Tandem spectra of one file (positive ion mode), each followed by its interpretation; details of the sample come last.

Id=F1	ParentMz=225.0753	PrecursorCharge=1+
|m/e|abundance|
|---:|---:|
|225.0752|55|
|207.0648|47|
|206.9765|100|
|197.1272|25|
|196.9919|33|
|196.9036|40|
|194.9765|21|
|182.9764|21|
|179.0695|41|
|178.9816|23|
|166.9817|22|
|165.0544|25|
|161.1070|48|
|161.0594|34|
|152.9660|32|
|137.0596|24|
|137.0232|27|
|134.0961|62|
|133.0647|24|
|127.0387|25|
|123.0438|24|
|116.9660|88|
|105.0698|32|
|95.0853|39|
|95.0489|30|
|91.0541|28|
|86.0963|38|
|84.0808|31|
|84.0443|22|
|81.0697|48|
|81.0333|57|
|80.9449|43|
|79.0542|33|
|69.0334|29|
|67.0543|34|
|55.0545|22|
Losses from the precursor: H2O to 207.0648, CH2O2 to 179.0695, C2H4O2 to 165.0544, CH2O2 + H2O to 161.0594. By mass alone: 137.0596 C8H9O2+, 127.0387 C6H7O3+, 123.0438 C7H7O2+, 105.0698 C8H9+, 95.0853 C7H11+, 95.0489 C6H7O+, 91.0541 C7H7+, 84.0443 C4H6NO+, 81.0697 C6H9+, 81.0333 C5H5O+, 79.0542 C6H7+, 69.0334 C4H5O+, 67.0543 C5H7+, 55.0545 C4H7+. Possible markers: 91.0541 (benzyl or tropylium), 84.0443 (glutamate or glutamine fragment). No confident formula. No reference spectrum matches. RT = 121 s

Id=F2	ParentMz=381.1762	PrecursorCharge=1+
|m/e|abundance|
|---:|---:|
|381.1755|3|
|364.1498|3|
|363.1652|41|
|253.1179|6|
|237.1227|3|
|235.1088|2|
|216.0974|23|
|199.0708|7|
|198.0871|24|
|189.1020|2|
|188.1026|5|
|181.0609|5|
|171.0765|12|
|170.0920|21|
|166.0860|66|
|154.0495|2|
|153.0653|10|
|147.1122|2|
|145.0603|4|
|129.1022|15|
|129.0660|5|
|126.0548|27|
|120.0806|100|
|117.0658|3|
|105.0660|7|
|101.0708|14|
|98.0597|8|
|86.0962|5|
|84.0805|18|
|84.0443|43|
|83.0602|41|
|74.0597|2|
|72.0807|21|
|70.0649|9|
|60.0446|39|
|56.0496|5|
Likely Gln-Ser-Phe, NC(=O)CCC(N)C(=O)NC(CO)C(=O)NC(Cc1ccccc1)C(=O)O or a close isomer (C17H24N4O6, [M+H]+). Likely class: Polypeptides. RT = 122 s.
Possible structures for C17H24N4O6 [M+H]+ (probability): Gln-Ser-Phe, NC(=O)CCC(N)C(=O)NC(CO)C(=O)NC(Cc1ccccc1)C(=O)O 0.77; something else 0.23
Peak assignments: m/z 381.1755 C17H25N4O6+ (precursor); m/z 363.1652 C17H23N4O5+; m/z 253.1179 C12H17N2O4+; m/z 216.0974 C8H14N3O4+; m/z 199.0708 C8H11N2O4+; m/z 198.0871 C8H12N3O3+; m/z 188.1026 C7H14N3O3+; m/z 181.0609 C8H9N2O3+; m/z 171.0765 C7H11N2O3+; m/z 170.0920 C7H12N3O2+; m/z 166.0860 C9H12NO2+; m/z 153.0653 C7H9N2O2+; m/z 145.0603 C5H9N2O3+; m/z 129.1022 C6H13N2O+; m/z 129.0660 C5H9N2O2+; m/z 126.0548 C6H8NO2+; m/z 120.0806 C8H10N+; m/z 105.0660 C3H9N2O2+; m/z 101.0708 C4H9N2O+; m/z 98.0597 C5H8NO+; m/z 86.0962 C5H12N+; m/z 84.0805 C5H10N+; m/z 84.0443 C4H6NO+; m/z 83.0602 C4H7N2+; m/z 72.0807 C4H10N+; m/z 70.0649 C4H8N+; m/z 60.0446 C2H6NO+; m/z 56.0496 C3H6N+

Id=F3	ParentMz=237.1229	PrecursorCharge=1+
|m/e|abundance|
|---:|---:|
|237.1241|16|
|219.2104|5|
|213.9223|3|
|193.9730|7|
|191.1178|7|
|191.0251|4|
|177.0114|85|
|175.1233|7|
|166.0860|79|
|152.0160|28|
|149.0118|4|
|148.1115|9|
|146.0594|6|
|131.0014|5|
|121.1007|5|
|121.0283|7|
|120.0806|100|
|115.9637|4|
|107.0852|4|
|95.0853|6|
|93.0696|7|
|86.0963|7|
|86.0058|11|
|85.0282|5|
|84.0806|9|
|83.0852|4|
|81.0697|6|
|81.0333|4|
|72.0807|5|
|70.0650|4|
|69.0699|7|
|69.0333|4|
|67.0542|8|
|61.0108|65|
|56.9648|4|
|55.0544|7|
C12H17N2O3+; most likely C12H16N2O3 as [M+H]+. No structure assigned. RT = 100 s

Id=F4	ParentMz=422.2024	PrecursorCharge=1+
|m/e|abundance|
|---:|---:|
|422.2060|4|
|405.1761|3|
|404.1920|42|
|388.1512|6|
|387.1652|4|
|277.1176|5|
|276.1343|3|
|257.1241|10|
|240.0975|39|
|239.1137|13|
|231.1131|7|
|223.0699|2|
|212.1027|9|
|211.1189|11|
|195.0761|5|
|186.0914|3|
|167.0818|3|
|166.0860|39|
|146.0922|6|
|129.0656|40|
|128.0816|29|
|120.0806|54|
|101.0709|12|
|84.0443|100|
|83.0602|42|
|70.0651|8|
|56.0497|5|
Likely Gln-Gln-Phe, NC(=O)CCC(N)C(=O)NC(CCC(N)=O)C(=O)NC(Cc1ccccc1)C(=O)O or a close isomer (C19H27N5O6, [M+H]+). RT = 100 s.
Possible structures for C19H27N5O6 [M+H]+ (probability): Gln-Gln-Phe, NC(=O)CCC(N)C(=O)NC(CCC(N)=O)C(=O)NC(Cc1ccccc1)C(=O)O 0.72; something else 0.28
Peak assignments: m/z 422.2060 C19H28N5O6+ (precursor); m/z 404.1920 C19H26N5O5+; m/z 387.1652 C19H23N4O5+; m/z 277.1176 C14H17N2O4+; m/z 257.1241 C10H17N4O4+; m/z 240.0975 C10H14N3O4+; m/z 239.1137 C10H15N4O3+; m/z 231.1131 C13H15N2O2+; m/z 212.1027 C9H14N3O3+; m/z 211.1189 C9H15N4O2+; m/z 195.0761 C9H11N2O3+; m/z 166.0860 C9H12NO2+; m/z 146.0922 C5H12N3O2+; m/z 129.0656 C5H9N2O2+; m/z 128.0816 C5H10N3O+; m/z 120.0806 C8H10N+; m/z 101.0709 C4H9N2O+; m/z 84.0443 C4H6NO+; m/z 83.0602 C4H7N2+; m/z 70.0651 C4H8N+; m/z 56.0497 C3H6N+

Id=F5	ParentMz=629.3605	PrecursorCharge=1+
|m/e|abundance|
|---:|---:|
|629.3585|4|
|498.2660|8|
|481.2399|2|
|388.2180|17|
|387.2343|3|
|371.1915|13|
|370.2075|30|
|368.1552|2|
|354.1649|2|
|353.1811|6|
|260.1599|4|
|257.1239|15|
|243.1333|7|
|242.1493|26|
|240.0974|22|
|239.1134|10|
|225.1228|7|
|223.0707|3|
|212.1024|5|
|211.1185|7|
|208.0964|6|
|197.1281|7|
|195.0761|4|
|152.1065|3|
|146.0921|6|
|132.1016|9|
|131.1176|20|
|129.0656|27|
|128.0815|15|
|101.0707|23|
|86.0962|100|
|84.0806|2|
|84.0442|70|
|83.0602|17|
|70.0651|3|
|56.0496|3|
C27H49N8O9+; most likely C27H48N8O9 as [M+H]+. No structure assigned. Likely class: Polypeptides. RT = 135 s.
Peak assignments: m/z 629.3585 C27H49N8O9+ (precursor); m/z 498.2660 C21H36N7O7+; m/z 388.2180 C16H30N5O6+; m/z 371.1915 C16H27N4O6+; m/z 260.1599 C11H22N3O4+; m/z 257.1239 C10H17N4O4+; m/z 243.1333 C11H19N2O4+; m/z 242.1493 C11H20N3O3+; m/z 240.0974 C10H14N3O4+; m/z 239.1134 C10H15N4O3+; m/z 225.1228 C11H17N2O3+; m/z 212.1024 C9H14N3O3+; m/z 211.1185 C9H15N4O2+; m/z 208.0964 C11H14NO3+; m/z 197.1281 C10H17N2O2+; m/z 146.0921 C5H12N3O2+; m/z 132.1016 C6H14NO2+; m/z 131.1176 C6H15N2O+; m/z 129.0656 C5H9N2O2+; m/z 128.0815 C5H10N3O+; m/z 101.0707 C4H9N2O+; m/z 86.0962 C5H12N+; m/z 84.0442 C4H6NO+; m/z 83.0602 C4H7N2+

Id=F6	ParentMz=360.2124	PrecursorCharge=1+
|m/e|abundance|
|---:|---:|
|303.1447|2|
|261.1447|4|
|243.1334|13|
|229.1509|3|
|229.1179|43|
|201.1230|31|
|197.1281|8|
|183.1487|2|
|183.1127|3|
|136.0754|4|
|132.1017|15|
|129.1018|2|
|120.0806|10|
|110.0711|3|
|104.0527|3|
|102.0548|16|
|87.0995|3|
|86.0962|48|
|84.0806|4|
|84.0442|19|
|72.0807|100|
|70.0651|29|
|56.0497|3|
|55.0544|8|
C16H30N3O6+; most likely C16H29N3O6 as [M+H]+. No structure assigned. RT = 139 s.
Possible structures for C16H29N3O6 [M+H]+ (probability): Val-Glu-Ile, CCC(C)C(NC(=O)C(CCC(=O)O)NC(=O)C(N)C(C)C)C(=O)O 0.07; Glu-Val-Ile, CCC(C)C(NC(=O)C(NC(=O)C(N)CCC(=O)O)C(C)C)C(=O)O 0.03; something else 0.90
Peak assignments: m/z 261.1447 C11H21N2O5+; m/z 243.1334 C11H19N2O4+; m/z 229.1179 C10H17N2O4+; m/z 201.1230 C9H17N2O3+; m/z 197.1281 C10H17N2O2+; m/z 136.0754 C8H10NO+; m/z 132.1017 C6H14NO2+; m/z 120.0806 C8H10N+; m/z 102.0548 C4H8NO2+; m/z 86.0962 C5H12N+; m/z 84.0442 C4H6NO+; m/z 72.0807 C4H10N+; m/z 70.0651 C4H8N+; m/z 55.0544 C4H7+

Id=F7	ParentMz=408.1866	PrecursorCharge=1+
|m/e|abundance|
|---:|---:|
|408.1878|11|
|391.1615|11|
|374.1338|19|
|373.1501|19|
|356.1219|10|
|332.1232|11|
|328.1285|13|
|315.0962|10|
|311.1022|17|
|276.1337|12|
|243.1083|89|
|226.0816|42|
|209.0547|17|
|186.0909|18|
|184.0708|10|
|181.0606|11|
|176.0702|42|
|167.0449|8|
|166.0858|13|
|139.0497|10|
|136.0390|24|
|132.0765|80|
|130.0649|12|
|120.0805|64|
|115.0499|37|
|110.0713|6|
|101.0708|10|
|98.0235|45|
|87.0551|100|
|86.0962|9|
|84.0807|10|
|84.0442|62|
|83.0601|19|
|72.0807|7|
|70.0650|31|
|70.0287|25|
Likely Asn-Gln-Phe, NC(=O)CCC(NC(=O)C(N)CC(N)=O)C(=O)NC(Cc1ccccc1)C(=O)O or a close isomer (C18H25N5O6, [M+H]+). Likely class: Polypeptides. RT = 125 s.
Possible structures for C18H25N5O6 [M+H]+ (probability): Asn-Gln-Phe, NC(=O)CCC(NC(=O)C(N)CC(N)=O)C(=O)NC(Cc1ccccc1)C(=O)O 0.75; something else 0.25
Peak assignments: m/z 408.1878 C18H26N5O6+ (precursor); m/z 391.1615 C18H23N4O6+; m/z 373.1501 C18H21N4O5+; m/z 332.1232 C16H18N3O5+; m/z 328.1285 C17H18N3O4+; m/z 315.0962 C16H15N2O5+; m/z 311.1022 C17H15N2O4+; m/z 276.1337 C14H18N3O3+; m/z 243.1083 C9H15N4O4+; m/z 226.0816 C9H12N3O4+; m/z 209.0547 C9H9N2O4+; m/z 186.0909 C12H12NO+; m/z 184.0708 C7H10N3O3+; m/z 181.0606 C8H9N2O3+; m/z 176.0702 C10H10NO2+; m/z 167.0449 C7H7N2O3+; m/z 166.0858 C9H12NO2+; m/z 139.0497 C6H7N2O2+; m/z 136.0390 C7H6NO2+; m/z 132.0765 C4H10N3O2+; m/z 130.0649 C9H8N+; m/z 120.0805 C8H10N+; m/z 115.0499 C4H7N2O2+; m/z 110.0713 C5H8N3+; m/z 101.0708 C4H9N2O+; m/z 98.0235 C4H4NO2+; m/z 87.0551 C3H7N2O+; m/z 86.0962 C5H12N+; m/z 84.0807 C5H10N+; m/z 84.0442 C4H6NO+; m/z 83.0601 C4H7N2+; m/z 72.0807 C4H10N+; m/z 70.0650 C4H8N+; m/z 70.0287 C3H4NO+

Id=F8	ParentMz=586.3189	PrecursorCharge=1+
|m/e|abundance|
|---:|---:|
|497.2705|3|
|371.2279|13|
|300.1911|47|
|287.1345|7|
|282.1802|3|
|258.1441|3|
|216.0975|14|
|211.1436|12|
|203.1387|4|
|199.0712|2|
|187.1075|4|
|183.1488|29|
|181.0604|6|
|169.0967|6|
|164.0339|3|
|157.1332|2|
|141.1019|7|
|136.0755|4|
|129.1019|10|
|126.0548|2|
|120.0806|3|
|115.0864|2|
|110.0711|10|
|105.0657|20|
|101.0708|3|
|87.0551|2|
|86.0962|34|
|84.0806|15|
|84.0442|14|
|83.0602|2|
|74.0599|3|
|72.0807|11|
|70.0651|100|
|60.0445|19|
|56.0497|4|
C25H44N7O9+; most likely C25H43N7O9 as [M+H]+. No structure assigned. Likely class: Polypeptides. RT = 134 s.
Possible structures for C25H43N7O9 [M+H]+ (probability): CC(C)CC(NC(=O)C1CCCN1C(=O)C(C)NC(=O)C(CCC(N)=O)NC(=O)C(N)CO)C(=O)NC(C)C(=O)O (in silico) 0.15; something else 0.85
Peak assignments: m/z 300.1911 C14H26N3O4+; m/z 287.1345 C11H19N4O5+; m/z 216.0975 C8H14N3O4+; m/z 211.1436 C11H19N2O2+; m/z 187.1075 C8H15N2O3+; m/z 183.1488 C10H19N2O+; m/z 181.0604 C8H9N2O3+; m/z 169.0967 C8H13N2O2+; m/z 141.1019 C7H13N2O+; m/z 136.0755 C8H10NO+; m/z 129.1019 C6H13N2O+; m/z 110.0711 C5H8N3+; m/z 105.0657 C3H9N2O2+; m/z 86.0962 C5H12N+; m/z 84.0806 C5H10N+; m/z 84.0442 C4H6NO+; m/z 72.0807 C4H10N+; m/z 70.0651 C4H8N+; m/z 60.0445 C2H6NO+; m/z 56.0497 C3H6N+

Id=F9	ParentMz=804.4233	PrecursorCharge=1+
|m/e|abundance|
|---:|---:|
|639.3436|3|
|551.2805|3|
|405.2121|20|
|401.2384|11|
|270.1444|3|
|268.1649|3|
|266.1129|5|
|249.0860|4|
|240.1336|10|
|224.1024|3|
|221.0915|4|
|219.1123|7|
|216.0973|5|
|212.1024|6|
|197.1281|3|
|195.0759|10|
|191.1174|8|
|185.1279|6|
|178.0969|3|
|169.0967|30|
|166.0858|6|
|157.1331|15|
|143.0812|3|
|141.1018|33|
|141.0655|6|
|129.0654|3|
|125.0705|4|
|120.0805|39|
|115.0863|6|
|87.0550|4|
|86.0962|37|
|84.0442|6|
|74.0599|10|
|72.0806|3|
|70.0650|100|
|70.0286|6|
Tentative composition C37H58N9O11+. RT = 141 s.
Peak assignments: m/z 266.1129 C12H16N3O4+; m/z 249.0860 C12H13N2O4+; m/z 240.1336 C11H18N3O3+; m/z 221.0915 C11H13N2O3+; m/z 219.1123 C12H15N2O2+; m/z 216.0973 C8H14N3O4+; m/z 212.1024 C9H14N3O3+; m/z 195.0759 C9H11N2O3+; m/z 191.1174 C11H15N2O+; m/z 185.1279 C9H17N2O2+; m/z 169.0967 C8H13N2O2+; m/z 166.0858 C9H12NO2+; m/z 157.1331 C8H17N2O+; m/z 141.1018 C7H13N2O+; m/z 141.0655 C6H9N2O2+; m/z 125.0705 C6H9N2O+; m/z 120.0805 C8H10N+; m/z 115.0863 C5H11N2O+; m/z 86.0962 C5H12N+; m/z 84.0442 C4H6NO+; m/z 74.0599 C3H8NO+; m/z 70.0650 C4H8N+; m/z 70.0286 C3H4NO+

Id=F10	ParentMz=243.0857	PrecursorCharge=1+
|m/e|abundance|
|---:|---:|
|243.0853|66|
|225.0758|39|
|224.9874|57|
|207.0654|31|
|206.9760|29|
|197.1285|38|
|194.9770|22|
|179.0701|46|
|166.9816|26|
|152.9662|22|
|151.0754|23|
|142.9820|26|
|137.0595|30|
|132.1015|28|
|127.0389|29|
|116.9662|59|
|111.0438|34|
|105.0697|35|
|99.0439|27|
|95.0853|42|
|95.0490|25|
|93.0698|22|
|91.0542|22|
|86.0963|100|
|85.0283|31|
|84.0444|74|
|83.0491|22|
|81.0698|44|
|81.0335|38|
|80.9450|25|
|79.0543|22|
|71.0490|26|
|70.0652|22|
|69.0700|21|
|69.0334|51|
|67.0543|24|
Losses from the precursor: H2O to 225.0758, CH2O2 + H2O to 179.0701, C5H8O4 to 111.0438, C6H10O5 to 81.0335. By mass alone: 151.0754 C9H11O2+, 137.0595 C8H9O2+, 127.0389 C6H7O3+, 111.0438 C6H7O2+, 105.0697 C8H9+, 99.0439 C5H7O2+, 95.0853 C7H11+, 95.0490 C6H7O+, 93.0698 C7H9+, 91.0542 C7H7+, 85.0283 C4H5O2+, 84.0444 C4H6NO+, 83.0491 C5H7O+, 81.0698 C6H9+, 81.0335 C5H5O+, 79.0543 C6H7+, 71.0490 C4H7O+, 70.0652 C4H8N+, 69.0700 C5H9+, 69.0334 C4H5O+, 67.0543 C5H7+. Possible markers: 91.0542 (benzyl or tropylium), 84.0444 (glutamate or glutamine fragment), 70.0652 (proline immonium). No confident formula. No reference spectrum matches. RT = 120 s

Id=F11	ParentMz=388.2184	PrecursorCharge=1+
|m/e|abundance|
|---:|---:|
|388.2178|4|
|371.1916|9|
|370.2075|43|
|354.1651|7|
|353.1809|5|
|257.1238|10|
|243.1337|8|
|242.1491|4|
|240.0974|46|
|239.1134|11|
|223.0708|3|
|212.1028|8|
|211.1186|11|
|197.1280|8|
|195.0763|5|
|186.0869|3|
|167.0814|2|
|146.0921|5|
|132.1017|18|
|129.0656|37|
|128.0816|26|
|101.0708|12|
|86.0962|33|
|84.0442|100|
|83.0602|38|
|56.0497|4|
Tentatively Gln-Gln-Ile, CCC(C)C(NC(=O)C(CCC(N)=O)NC(=O)C(N)CCC(N)=O)C(=O)O or a related isomer (C16H29N5O6, [M+H]+). RT = 103 s.
Possible structures for C16H29N5O6 [M+H]+ (probability): Gln-Gln-Leu, CC(C)CC(NC(=O)C(CCC(N)=O)NC(=O)C(N)CCC(N)=O)C(=O)O 0.28; Gln-Gln-Ile, CCC(C)C(NC(=O)C(CCC(N)=O)NC(=O)C(N)CCC(N)=O)C(=O)O 0.15; something else 0.57
Peak assignments: m/z 388.2178 C16H30N5O6+ (precursor); m/z 371.1916 C16H27N4O6+; m/z 370.2075 C16H28N5O5+; m/z 353.1809 C16H25N4O5+; m/z 257.1238 C10H17N4O4+; m/z 243.1337 C11H19N2O4+; m/z 242.1491 C11H20N3O3+; m/z 240.0974 C10H14N3O4+; m/z 239.1134 C10H15N4O3+; m/z 212.1028 C9H14N3O3+; m/z 211.1186 C9H15N4O2+; m/z 197.1280 C10H17N2O2+; m/z 195.0763 C9H11N2O3+; m/z 146.0921 C5H12N3O2+; m/z 132.1017 C6H14NO2+; m/z 129.0656 C5H9N2O2+; m/z 128.0816 C5H10N3O+; m/z 101.0708 C4H9N2O+; m/z 86.0962 C5H12N+; m/z 84.0442 C4H6NO+; m/z 83.0602 C4H7N2+; m/z 56.0497 C3H6N+

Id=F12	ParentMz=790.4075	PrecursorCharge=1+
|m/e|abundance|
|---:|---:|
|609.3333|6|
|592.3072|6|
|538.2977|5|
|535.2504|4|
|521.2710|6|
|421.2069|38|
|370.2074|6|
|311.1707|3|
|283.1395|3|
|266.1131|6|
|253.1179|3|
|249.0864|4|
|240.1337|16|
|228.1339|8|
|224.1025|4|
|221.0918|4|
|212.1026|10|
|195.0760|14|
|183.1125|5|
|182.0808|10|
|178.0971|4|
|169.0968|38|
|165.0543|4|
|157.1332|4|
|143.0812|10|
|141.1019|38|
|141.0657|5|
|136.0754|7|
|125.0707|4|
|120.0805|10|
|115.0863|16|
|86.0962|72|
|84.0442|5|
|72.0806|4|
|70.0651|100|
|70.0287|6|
Tentative composition C36H56N9O11+. RT = 139 s.
Peak assignments: m/z 609.3333 C27H45N8O8+; m/z 592.3072 C27H42N7O8+; m/z 266.1131 C12H16N3O4+; m/z 249.0864 C12H13N2O4+; m/z 240.1337 C11H18N3O3+; m/z 228.1339 C10H18N3O3+; m/z 221.0918 C11H13N2O3+; m/z 212.1026 C9H14N3O3+; m/z 195.0760 C9H11N2O3+; m/z 183.1125 C9H15N2O2+; m/z 182.0808 C9H12NO3+; m/z 169.0968 C8H13N2O2+; m/z 157.1332 C8H17N2O+; m/z 143.0812 C6H11N2O2+; m/z 141.1019 C7H13N2O+; m/z 141.0657 C6H9N2O2+; m/z 136.0754 C8H10NO+; m/z 120.0805 C8H10N+; m/z 115.0863 C5H11N2O+; m/z 86.0962 C5H12N+; m/z 84.0442 C4H6NO+; m/z 70.0651 C4H8N+; m/z 70.0287 C3H4NO+

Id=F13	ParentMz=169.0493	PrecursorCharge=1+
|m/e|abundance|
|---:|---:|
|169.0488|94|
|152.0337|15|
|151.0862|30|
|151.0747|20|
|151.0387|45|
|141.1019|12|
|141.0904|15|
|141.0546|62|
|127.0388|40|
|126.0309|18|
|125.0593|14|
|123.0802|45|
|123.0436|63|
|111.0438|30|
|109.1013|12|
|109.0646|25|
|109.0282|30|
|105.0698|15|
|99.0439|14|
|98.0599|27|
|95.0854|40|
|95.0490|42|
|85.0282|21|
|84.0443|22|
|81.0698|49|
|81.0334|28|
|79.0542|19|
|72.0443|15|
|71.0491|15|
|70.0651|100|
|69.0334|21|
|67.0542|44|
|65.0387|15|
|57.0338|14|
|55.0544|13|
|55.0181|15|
Losses from the precursor: H2O to 151.0387, CO to 141.0546, CH2O2 to 123.0436, C2H2O3 to 95.0490. By mass alone: 141.0546 C7H9O3+, 127.0388 C6H7O3+, 125.0593 C7H9O2+, 123.0436 C7H7O2+, 111.0438 C6H7O2+, 109.0646 C7H9O+, 109.0282 C6H5O2+, 99.0439 C5H7O2+, 95.0490 C6H7O+, 85.0282 C4H5O2+, 81.0698 C6H9+, 81.0334 C5H5O+, 79.0542 C6H7+, 71.0491 C4H7O+, 69.0334 C4H5O+, 67.0542 C5H7+, 65.0387 C5H5+, 57.0338 C3H5O+, 55.0544 C4H7+, 55.0181 C3H3O+. No confident formula. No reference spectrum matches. RT = 97 s

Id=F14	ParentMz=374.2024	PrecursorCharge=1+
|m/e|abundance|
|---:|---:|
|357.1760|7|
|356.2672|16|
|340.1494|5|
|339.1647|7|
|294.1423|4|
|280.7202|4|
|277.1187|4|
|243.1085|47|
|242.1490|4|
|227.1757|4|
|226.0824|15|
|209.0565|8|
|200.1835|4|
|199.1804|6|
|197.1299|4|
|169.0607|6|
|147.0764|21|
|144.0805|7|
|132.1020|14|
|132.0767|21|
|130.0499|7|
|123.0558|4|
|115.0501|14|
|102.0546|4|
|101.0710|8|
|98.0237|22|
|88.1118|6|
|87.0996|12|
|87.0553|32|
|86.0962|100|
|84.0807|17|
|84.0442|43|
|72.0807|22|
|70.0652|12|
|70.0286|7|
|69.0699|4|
Tentatively Asn-Gln-Ile, CCC(C)C(NC(=O)C(CCC(N)=O)NC(=O)C(N)CC(N)=O)C(=O)O or a related isomer (C15H27N5O6, [M+H]+). Likely class: Polypeptides. RT = 112 s.
Possible structures for C15H27N5O6 [M+H]+ (probability): Asn-Gln-Ile, CCC(C)C(NC(=O)C(CCC(N)=O)NC(=O)C(N)CC(N)=O)C(=O)O 0.35; Asn-Gln-Leu, CC(C)CC(NC(=O)C(CCC(N)=O)NC(=O)C(N)CC(N)=O)C(=O)O 0.06; something else 0.59
Peak assignments: m/z 357.1760 C15H25N4O6+; m/z 243.1085 C9H15N4O4+; m/z 227.1757 C12H23N2O2+; m/z 226.0824 C9H12N3O4+; m/z 199.1804 C11H23N2O+; m/z 169.0607 C7H9N2O3+; m/z 147.0764 C5H11N2O3+; m/z 144.0805 C10H10N+; m/z 132.1020 C6H14NO2+; m/z 132.0767 C4H10N3O2+; m/z 130.0499 C5H8NO3+; m/z 123.0558 C6H7N2O+; m/z 115.0501 C4H7N2O2+; m/z 102.0546 C4H8NO2+; m/z 101.0710 C4H9N2O+; m/z 98.0237 C4H4NO2+; m/z 88.1118 C5H14N+; m/z 87.0553 C3H7N2O+; m/z 86.0962 C5H12N+; m/z 84.0807 C5H10N+; m/z 84.0442 C4H6NO+; m/z 72.0807 C4H10N+; m/z 70.0652 C4H8N+; m/z 70.0286 C3H4NO+

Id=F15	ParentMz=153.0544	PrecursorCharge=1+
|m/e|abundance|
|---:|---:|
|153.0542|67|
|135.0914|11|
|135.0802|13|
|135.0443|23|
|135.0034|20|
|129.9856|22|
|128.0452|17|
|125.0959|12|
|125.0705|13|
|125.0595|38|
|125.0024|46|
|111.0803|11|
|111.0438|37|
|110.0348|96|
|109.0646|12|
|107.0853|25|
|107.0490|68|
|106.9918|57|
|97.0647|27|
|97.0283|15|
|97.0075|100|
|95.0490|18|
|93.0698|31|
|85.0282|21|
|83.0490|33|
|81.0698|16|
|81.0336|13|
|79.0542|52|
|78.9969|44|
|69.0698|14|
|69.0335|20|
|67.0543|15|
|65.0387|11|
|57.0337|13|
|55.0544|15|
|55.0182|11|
Composition C8H9O3+; not identified further. RT = 119 s.
Peak assignments: m/z 153.0542 C8H9O3+ (precursor); m/z 135.0443 C8H7O2+; m/z 125.0595 C7H9O2+; m/z 111.0438 C6H7O2+; m/z 109.0646 C7H9O+; m/z 107.0490 C7H7O+; m/z 97.0647 C6H9O+; m/z 97.0283 C5H5O2+; m/z 95.0490 C6H7O+; m/z 85.0282 C4H5O2+; m/z 83.0490 C5H7O+; m/z 81.0698 C6H9+; m/z 81.0336 C5H5O+; m/z 79.0542 C6H7+; m/z 69.0698 C5H9+; m/z 69.0335 C4H5O+; m/z 67.0543 C5H7+; m/z 65.0387 C5H5+; m/z 57.0337 C3H5O+; m/z 55.0544 C4H7+; m/z 55.0182 C3H3O+

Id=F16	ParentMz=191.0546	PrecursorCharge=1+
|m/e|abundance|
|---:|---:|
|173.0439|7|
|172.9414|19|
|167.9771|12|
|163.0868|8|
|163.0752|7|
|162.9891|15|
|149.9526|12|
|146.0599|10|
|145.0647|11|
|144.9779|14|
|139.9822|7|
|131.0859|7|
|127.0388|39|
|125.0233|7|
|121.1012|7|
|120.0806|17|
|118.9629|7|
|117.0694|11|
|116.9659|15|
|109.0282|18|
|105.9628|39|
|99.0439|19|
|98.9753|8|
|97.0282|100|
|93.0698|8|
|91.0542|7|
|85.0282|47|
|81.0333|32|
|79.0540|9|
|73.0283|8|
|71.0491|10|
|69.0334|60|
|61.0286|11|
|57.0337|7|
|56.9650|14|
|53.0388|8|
Losses from the precursor: CH2O2 + H2O to 127.0388. Formula candidates: C7H11O6+ (51% of fragment height). Top candidate: [M+H]+ of C7H10O6. Under C7H11O6+: assigned ions: 173.0439 C7H9O5+, 127.0388 C6H7O3+, 125.0233 C6H5O3+, 109.0282 C6H5O2+, 99.0439 C5H7O2+, 97.0282 C5H5O2+, 85.0282 C4H5O2+, 81.0333 C5H5O+, 79.0540 C6H7+, 73.0283 C3H5O2+, 71.0491 C4H7O+, 69.0334 C4H5O+, 61.0286 C2H5O2+, 57.0337 C3H5O+, 53.0388 C4H5+. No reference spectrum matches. RT = 117 s

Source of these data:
Organism or sample type: Mus musculus
Mass spectrometer: Q Exactive
Material: stomach tissue
Method: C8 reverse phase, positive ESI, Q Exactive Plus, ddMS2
Project: Mice GIMap Stomach Positive
